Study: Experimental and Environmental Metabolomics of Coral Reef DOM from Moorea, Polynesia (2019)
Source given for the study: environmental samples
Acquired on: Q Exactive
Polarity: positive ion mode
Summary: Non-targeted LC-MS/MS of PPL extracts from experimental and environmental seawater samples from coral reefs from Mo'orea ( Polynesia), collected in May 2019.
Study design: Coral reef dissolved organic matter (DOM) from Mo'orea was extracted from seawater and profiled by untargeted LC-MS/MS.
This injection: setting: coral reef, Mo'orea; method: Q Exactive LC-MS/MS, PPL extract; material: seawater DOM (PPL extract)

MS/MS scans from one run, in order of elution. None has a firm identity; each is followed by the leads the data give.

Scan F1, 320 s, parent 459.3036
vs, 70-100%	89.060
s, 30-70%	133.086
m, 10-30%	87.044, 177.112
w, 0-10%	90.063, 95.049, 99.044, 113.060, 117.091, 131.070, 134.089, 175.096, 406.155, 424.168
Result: Low-mass fragments fit 133.086 C6H13O3+, 131.070 C6H11O3+, 89.060 C4H9O2+, 87.044 C4H7O2+. Formula: undetermined. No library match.

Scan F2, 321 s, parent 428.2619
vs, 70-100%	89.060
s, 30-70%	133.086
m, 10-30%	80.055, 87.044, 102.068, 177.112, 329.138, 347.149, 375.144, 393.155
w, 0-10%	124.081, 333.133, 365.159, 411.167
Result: C20H39NNaO7+; most likely C20H39NO7 as [M+Na]+. No structure assigned. This ion alone may not settle the call.
Fragment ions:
  177.112 = C8H17O4+
  133.086 = C6H13O3+
  89.060 = C4H9O2+
  87.044 = C4H7O2+

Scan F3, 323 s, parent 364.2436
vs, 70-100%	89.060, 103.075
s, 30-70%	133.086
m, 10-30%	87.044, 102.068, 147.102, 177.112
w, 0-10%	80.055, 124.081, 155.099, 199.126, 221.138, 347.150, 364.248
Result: Low-mass fragments fit 147.102 C7H15O3+, 133.086 C6H13O3+, 103.075 C5H11O2+, 89.060 C4H9O2+, 87.044 C4H7O2+. Formula: undetermined. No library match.
